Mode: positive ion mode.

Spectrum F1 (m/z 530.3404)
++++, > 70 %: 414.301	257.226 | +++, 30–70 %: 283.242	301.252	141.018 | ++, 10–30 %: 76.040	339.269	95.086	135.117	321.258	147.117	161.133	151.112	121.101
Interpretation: Fragments with one fitting formula: 161.133 C12H17+, 151.112 C10H15O+, 147.117 C11H15+, 135.117 C10H15+, 121.101 C9H13+, 95.086 C7H11+, 76.040 C2H6NO2+. Formula: undetermined. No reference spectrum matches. It comes off at 3.9 min.

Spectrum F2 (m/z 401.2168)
++++, > 70 %: 365.196 [C20H29O6+ (loss of 2 H2O)]	221.118 [C13H17O3+ (loss of C7H16O5)]	81.070 [C6H9+]	95.086 [C7H11+] | +++, 30–70 %: 109.101 [C8H13+]	93.070 [C7H9+]	189.164 [C14H21+]	133.101 [C10H13+]	175.112 [C12H15O+]	67.055 [C5H7+]	119.086 [C9H11+]	347.186 [C20H27O5+ (loss of 3 H2O)]	121.101 [C9H13+]	207.175 [C14H23O+ (loss of C6H10O7)]
Interpretation: C20H33O8+; most likely C20H32O8 as [M+H]+. No structure assigned. A better scan would help confirm this. Estimated probability 0.74. It comes off at 3.9 min.
Possible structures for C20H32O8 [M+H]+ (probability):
- CCCCCC(O)C=CC1OOC(C=CC(O)CCCC(=O)O)C2CC1OO2: 0.15
- Ryanodol, CC1CCC2(O)C3(C)CC4(O)OC2(C1O)C1(O)C3(O)C(O)C(O)(C(C)C)C41C: 0.09
- CCCCCC(O)C=CC1OC(O)(C(=O)C=CC(O)CCCC(=O)O)CC1O: 0.03
- something else: 0.73

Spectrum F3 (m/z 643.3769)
++++, > 70 %: 414.301 [C26H40NO3+] | +++, 30–70 %: 432.311 [C26H42NO4+] | ++, 10–30 %: 413.305 [C27H41O3+]	339.268 [C24H35O+]	76.040 [C2H6NO2+]	321.258 [C24H33+]	201.164 [C15H21+]	215.180 [C16H23+] | +, ≤ 10 %: 158.081 [C7H12NO3+]	415.303	175.148 [C13H19+]	161.133 [C12H17+]	253.195 [C19H25+]	431.315 [C27H43O4+]
Interpretation: C32H55N2O11+; most likely C32H51NO11 as [M+NH4]+. No structure assigned. Likely class: Steroids and steroid derivatives. A better scan would help confirm this. Estimated probability 0.80. It comes off at 3.9 min.
Possible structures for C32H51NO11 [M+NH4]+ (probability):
- Glycochenodeoxycholic acid 3-glucuronide, CC(CCC(=O)NCC(=O)O)C1CCC2C3C(O)CC4CC(OC5OC(C(=O)O)C(O)C(O)C5O)CCC4(C)C3CCC12C: 0.30
- something else: 0.70

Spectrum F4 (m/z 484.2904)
++++, > 70 %: 255.211 [C19H27+] | +++, 30–70 %: 273.221 [C19H29O+] | ++, 10–30 %: 141.018 [C6H5O4+]	291.231 [C19H31O2+ (loss of C6H11NO6)]	215.180 [C16H23+] | +, ≤ 10 %: 256.214	199.148 [C15H19+]	145.101 [C11H13+]	173.133 [C13H17+]	159.117 [C12H15+]	147.117 [C11H15+]	431.243 [C25H35O6+ (loss of 2 H2O + NH3)]	135.117 [C10H15+]	274.224
Interpretation: Likely Androsterone glucuronide, CC12CCC3C(CCC4CC(OC5OC(C(=O)O)C(O)C(O)C5O)CCC43C)C1CCC2=O or a close isomer (C25H38O8, [M+NH4]+). Likely class: Steroids and steroid derivatives. Estimated probability 0.75. It comes off at 3.9 min.
Possible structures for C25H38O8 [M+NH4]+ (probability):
- Androsterone glucuronide, CC12CCC3C(CCC4CC(OC5OC(C(=O)O)C(O)C(O)C5O)CCC43C)C1CCC2=O: 0.75
- 5alpha-dihydrotestosterone 17-O-(beta-glucuronate), CC12CCC(=O)CC1CCC1C2CCC2(C)C(OC3OC(C(=O)O)C(O)C(O)C3O)CCC12: 0.05
- something else: 0.20

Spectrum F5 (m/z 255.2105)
++++, > 70 %: 255.211 [C19H27+ precursor] | ++, 10–30 %: 145.101 [C11H13+ (loss of C8H14)]	209.096	159.117 [C12H15+ (loss of C7H12)]	199.148 [C15H19+ (loss of C4H8)]	147.117 [C11H15+ (loss of C8H12)]	105.034	173.133 [C13H17+ (loss of C6H10)] | +, ≤ 10 %: 81.070 [C6H9+ (loss of C13H18)]	107.086 [C8H11+ (loss of C11H16)]	161.133 [C12H17+ (loss of C7H10)]	105.070 [C8H9+ (loss of C11H18)]	95.086 [C7H11+ (loss of C12H16)]	121.101 [C9H13+ (loss of C10H14)]
Interpretation: Ion formula probably C19H27+. Estimated probability 0.74. It comes off at 3.9 min.
Possible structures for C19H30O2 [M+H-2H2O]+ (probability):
- CC12C=CCC1C1C(O)CC3CC(O)CCC3(C)C1CC2: 0.08
- CC12CCC3C(CCC4CC(O)CCC43C)C1C=CC2O (in silico): 0.03
- something else: 0.89

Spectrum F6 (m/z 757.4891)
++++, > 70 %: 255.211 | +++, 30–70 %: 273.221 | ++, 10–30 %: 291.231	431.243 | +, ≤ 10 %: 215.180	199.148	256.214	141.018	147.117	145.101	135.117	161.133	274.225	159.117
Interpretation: Tentative formulas, best first: C44H69O10+ (92% of fragment height). If right, neutral C44H68O10, [M+H]+. Assuming C44H69O10+: fragment formulas: 431.243 C25H35O6+, 291.231 C19H31O2+, 273.221 C19H29O+, 255.211 C19H27+, 215.180 C16H23+, 199.148 C15H19+, 161.133 C12H17+, 159.117 C12H15+, 147.117 C11H15+, 145.101 C11H13+, 141.018 C6H5O4+, 135.117 C10H15+. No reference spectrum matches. It comes off at 3.9 min.

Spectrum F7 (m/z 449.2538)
++++, > 70 %: 255.211 [C19H27+ (loss of C6H10O7)] | ++, 10–30 %: 199.148 [C15H19+]	173.133 [C13H17+]	145.101 [C11H13+] | +, ≤ 10 %: 147.117 [C11H15+]	159.117 [C12H15+]	161.133 [C12H17+]	81.070 [C6H9+]	256.215	273.221 [C19H29O+ (loss of C6H8O6)]	135.117 [C10H15+]	109.101 [C8H13+]	95.086 [C7H11+]	431.243 [C25H35O6+ (loss of H2O)]
Interpretation: Tentatively Androsterone glucuronide, CC12CCC3C(CCC4CC(OC5OC(C(=O)O)C(O)C(O)C5O)CCC43C)C1CCC2=O or a related isomer (C25H38O8, [M+H-H2O]+). Likely class: Steroids and steroid derivatives. Estimated probability 0.58. It comes off at 3.9 min.
Possible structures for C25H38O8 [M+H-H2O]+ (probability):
- Androsterone glucuronide, CC12CCC3C(CCC4CC(OC5OC(C(=O)O)C(O)C(O)C5O)CCC43C)C1CCC2=O: 0.58
- CC12CCC3C(CCC4CC(OC(=O)C(O)C(O)C(O)C(O)C=O)CCC43C)C1CCC2=O: 0.05
- 5alpha-dihydrotestosterone 17-O-(beta-glucuronate), CC12CCC(=O)CC1CCC1C2CCC2(C)C(OC3OC(C(=O)O)C(O)C(O)C3O)CCC12: 0.05
- something else: 0.32

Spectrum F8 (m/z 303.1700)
++++, > 70 %: 303.169 [C17H23N2O3+ precursor]	243.149 [C15H19N2O+ (loss of C2H4O2)] | ++, 10–30 %: 166.086 [C9H12NO2+ (loss of C8H11NO)]	85.029 [C4H5O2+] | +, ≤ 10 %: 147.081 [C10H11O+ (loss of C7H12N2O2)]	244.153	209.117 [C12H17O3+ (loss of C5H6N2)]	81.070 [C6H9+]	230.142	148.075 [C9H10NO+ (loss of C8H13NO2)]	124.076 [C7H10NO+ (loss of C10H13NO2)]	285.159 [C17H21N2O2+ (loss of H2O)]	95.086 [C7H11+]	251.068
Interpretation: Tentatively CCC1=C(C)C(=O)NC1=Cc1[nH]c(C)c(CCC(=O)O)c1C or a related isomer (C17H22N2O3, [M+H]+). Likely class: Tetrapyrroles and derivatives. Estimated probability 0.51. It comes off at 3.9 min.
Possible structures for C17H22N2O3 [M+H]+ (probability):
- CCC1=C(C)C(=O)NC1=Cc1[nH]c(C)c(CCC(=O)O)c1C: 0.29
- CCC1=C(CC)C(=Cc2[nH]cc(CCC(=O)O)c2C)NC1=O: 0.05
- CCC1=C(C)C(=O)NC1=Cc1cc(C)c(CCCC(=O)O)[nH]1: 0.04
- something else: 0.62

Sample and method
Organism or sample type: Homo sapiens
Acquired on: Q Exactive
Sample: method: C18 positive ESI, Q Exactive; extract: methanol; clinical group: healthy; material: urine
Project: Amerindians UrbanizationGradient
